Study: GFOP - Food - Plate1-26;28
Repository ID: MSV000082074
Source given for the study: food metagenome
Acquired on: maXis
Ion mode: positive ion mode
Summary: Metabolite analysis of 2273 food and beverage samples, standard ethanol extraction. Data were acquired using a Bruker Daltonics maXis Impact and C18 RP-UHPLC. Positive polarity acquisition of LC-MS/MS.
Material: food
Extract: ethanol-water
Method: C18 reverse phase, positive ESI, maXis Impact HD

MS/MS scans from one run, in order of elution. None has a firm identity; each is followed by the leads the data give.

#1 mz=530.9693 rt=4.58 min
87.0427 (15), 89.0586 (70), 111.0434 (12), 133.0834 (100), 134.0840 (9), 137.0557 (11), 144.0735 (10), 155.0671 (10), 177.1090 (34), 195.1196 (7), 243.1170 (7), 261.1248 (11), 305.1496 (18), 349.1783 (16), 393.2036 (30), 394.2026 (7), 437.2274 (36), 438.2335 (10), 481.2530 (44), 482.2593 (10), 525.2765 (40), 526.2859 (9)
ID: By mass alone: 89.0586 C4H9O2+, 87.0427 C4H7O2+.

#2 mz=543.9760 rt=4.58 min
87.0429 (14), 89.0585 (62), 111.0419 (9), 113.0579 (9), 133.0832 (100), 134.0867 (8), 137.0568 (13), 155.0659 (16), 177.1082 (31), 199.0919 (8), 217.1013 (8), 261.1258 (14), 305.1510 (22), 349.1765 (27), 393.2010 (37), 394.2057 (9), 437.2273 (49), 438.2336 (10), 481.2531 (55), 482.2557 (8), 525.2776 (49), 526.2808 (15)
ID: By mass alone: 89.0585 C4H9O2+, 87.0429 C4H7O2+.

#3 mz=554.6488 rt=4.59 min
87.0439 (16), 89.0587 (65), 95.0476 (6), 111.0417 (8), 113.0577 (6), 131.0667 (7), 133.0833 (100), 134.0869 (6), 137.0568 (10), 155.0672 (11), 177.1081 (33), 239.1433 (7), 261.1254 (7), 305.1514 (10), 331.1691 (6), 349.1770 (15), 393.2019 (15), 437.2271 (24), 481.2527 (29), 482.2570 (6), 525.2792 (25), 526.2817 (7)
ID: By mass alone: 89.0587 C4H9O2+, 87.0439 C4H7O2+.

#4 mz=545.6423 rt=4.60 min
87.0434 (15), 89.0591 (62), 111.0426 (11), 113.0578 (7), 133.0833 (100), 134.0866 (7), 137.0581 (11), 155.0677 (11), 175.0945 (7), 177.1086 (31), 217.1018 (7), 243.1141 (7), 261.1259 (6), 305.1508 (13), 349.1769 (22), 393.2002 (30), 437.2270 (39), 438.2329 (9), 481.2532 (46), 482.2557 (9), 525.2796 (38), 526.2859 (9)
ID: By mass alone: 89.0591 C4H9O2+, 87.0434 C4H7O2+.

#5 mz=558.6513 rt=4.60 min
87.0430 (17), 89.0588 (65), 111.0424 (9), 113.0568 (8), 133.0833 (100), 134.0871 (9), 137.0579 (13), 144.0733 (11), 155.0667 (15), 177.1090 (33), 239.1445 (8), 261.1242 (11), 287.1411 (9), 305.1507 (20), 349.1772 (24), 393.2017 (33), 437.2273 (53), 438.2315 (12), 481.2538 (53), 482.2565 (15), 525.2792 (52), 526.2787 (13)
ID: By mass alone: 89.0588 C4H9O2+, 87.0430 C4H7O2+.

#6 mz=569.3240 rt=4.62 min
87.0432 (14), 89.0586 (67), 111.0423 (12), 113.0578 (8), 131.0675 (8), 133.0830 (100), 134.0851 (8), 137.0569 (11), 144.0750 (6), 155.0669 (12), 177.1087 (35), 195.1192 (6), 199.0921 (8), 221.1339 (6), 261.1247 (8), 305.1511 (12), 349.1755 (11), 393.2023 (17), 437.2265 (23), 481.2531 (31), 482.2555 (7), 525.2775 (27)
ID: By mass alone: 144.0750 C5H10N3O2+, 89.0586 C4H9O2+, 87.0432 C4H7O2+.

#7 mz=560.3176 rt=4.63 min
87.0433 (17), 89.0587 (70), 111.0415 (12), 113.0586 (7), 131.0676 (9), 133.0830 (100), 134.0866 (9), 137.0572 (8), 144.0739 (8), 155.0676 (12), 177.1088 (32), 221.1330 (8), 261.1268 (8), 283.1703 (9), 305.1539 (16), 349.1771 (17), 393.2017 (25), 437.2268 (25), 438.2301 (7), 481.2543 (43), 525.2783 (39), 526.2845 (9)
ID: Losses from the precursor: H2O + NH3 to 525.2783. By mass alone: 89.0587 C4H9O2+, 87.0433 C4H7O2+.

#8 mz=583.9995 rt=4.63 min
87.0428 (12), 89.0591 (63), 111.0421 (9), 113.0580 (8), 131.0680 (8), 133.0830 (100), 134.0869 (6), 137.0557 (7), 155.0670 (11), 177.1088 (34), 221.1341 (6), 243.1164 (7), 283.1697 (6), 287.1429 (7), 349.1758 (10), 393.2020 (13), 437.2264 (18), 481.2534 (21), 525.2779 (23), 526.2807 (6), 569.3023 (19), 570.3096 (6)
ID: By mass alone: 89.0591 C4H9O2+, 87.0428 C4H7O2+.

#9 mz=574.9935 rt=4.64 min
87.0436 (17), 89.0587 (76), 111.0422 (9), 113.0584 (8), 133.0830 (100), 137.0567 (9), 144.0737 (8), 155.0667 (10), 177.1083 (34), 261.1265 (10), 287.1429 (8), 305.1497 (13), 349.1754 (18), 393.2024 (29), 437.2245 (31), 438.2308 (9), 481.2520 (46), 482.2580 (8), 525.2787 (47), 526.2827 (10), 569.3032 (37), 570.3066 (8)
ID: By mass alone: 89.0587 C4H9O2+, 87.0436 C4H7O2+.

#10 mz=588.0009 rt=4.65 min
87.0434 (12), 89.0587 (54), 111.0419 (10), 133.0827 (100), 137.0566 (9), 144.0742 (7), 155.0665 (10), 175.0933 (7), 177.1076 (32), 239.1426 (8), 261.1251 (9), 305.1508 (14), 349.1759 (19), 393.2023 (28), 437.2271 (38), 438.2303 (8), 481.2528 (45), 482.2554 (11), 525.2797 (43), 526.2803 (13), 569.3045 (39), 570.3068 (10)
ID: By mass alone: 89.0587 C4H9O2+, 87.0434 C4H7O2+.

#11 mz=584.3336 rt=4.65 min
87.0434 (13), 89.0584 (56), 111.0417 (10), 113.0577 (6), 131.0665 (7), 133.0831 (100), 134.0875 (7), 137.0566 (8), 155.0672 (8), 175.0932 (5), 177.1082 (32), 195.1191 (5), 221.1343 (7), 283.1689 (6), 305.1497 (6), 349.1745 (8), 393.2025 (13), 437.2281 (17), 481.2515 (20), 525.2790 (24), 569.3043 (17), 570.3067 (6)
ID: By mass alone: 89.0584 C4H9O2+, 87.0434 C4H7O2+.

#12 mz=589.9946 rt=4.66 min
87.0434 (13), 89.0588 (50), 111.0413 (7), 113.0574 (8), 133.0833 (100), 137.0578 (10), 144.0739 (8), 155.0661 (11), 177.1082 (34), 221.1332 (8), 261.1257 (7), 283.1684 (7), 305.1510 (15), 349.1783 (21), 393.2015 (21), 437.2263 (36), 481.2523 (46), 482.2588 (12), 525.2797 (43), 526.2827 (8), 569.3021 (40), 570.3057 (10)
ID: By mass alone: 89.0588 C4H9O2+, 87.0434 C4H7O2+.

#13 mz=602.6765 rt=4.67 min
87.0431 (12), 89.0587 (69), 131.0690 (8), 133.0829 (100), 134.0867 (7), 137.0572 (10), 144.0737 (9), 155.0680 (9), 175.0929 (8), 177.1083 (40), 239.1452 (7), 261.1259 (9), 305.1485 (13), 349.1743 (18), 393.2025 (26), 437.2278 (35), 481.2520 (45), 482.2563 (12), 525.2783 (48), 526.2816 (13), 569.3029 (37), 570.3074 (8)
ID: By mass alone: 89.0587 C4H9O2+, 87.0431 C4H7O2+.

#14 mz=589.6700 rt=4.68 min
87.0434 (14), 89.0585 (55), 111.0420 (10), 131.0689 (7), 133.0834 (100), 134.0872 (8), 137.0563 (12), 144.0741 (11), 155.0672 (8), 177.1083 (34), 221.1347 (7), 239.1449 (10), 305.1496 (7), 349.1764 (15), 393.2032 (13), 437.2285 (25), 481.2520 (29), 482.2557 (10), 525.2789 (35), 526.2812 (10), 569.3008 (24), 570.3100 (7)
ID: By mass alone: 89.0585 C4H9O2+, 87.0434 C4H7O2+.

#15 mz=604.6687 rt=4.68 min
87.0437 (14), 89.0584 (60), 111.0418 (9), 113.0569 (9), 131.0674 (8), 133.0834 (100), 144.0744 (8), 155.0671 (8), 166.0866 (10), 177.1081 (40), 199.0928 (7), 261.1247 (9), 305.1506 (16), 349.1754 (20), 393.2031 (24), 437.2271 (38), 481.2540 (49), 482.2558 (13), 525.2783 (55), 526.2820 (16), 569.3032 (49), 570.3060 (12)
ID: By mass alone: 89.0584 C4H9O2+, 87.0437 C4H7O2+.

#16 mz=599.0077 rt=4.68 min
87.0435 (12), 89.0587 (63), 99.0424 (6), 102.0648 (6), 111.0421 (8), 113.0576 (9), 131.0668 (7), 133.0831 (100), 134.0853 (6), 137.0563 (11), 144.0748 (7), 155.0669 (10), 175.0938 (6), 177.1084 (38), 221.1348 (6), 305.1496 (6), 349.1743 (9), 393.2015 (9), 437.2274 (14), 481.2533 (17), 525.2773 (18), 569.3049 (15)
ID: By mass alone: 144.0748 C5H10N3O2+, 102.0648 C3H8N3O+, 89.0587 C4H9O2+, 87.0435 C4H7O2+.

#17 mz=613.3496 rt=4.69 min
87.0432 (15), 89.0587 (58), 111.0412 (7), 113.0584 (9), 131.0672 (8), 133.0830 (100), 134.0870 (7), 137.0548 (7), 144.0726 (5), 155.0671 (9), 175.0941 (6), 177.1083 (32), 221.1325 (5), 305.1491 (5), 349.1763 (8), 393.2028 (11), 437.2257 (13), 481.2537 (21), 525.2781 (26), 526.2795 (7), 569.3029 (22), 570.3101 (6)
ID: By mass alone: 89.0587 C4H9O2+, 87.0432 C4H7O2+.

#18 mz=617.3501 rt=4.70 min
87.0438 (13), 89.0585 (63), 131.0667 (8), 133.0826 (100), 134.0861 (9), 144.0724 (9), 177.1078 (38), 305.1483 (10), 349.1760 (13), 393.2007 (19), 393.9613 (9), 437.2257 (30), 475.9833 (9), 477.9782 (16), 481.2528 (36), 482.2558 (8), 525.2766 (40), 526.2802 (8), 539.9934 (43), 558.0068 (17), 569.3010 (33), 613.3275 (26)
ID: By mass alone: 89.0585 C4H9O2+, 87.0438 C4H7O2+.

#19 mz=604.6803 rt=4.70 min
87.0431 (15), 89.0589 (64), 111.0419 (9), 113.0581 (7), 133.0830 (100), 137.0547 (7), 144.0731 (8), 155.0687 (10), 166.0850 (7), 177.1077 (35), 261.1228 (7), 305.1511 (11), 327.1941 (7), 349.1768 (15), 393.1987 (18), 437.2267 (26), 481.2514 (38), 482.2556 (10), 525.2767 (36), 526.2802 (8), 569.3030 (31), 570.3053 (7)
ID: By mass alone: 89.0589 C4H9O2+, 87.0431 C4H7O2+.

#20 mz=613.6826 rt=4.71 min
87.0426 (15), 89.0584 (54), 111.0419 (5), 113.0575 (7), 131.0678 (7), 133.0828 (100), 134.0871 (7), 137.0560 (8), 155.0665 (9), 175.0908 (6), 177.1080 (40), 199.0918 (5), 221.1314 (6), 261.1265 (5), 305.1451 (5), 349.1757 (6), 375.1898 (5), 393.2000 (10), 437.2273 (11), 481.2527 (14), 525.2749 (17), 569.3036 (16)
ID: By mass alone: 89.0584 C4H9O2+, 87.0426 C4H7O2+.

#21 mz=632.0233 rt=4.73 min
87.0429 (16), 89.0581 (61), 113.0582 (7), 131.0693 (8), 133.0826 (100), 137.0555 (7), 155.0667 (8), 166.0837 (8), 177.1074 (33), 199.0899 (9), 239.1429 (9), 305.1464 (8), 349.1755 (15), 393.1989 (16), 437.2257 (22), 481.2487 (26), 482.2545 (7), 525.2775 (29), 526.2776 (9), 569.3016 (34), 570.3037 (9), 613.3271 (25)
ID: By mass alone: 89.0581 C4H9O2+, 87.0429 C4H7O2+.

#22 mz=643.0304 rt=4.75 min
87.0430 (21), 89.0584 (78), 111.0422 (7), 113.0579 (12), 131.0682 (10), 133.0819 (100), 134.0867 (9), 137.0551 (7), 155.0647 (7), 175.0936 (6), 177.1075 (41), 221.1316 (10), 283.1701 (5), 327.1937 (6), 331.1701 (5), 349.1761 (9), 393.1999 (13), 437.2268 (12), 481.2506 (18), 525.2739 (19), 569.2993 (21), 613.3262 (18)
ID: By mass alone: 89.0584 C4H9O2+, 87.0430 C4H7O2+.
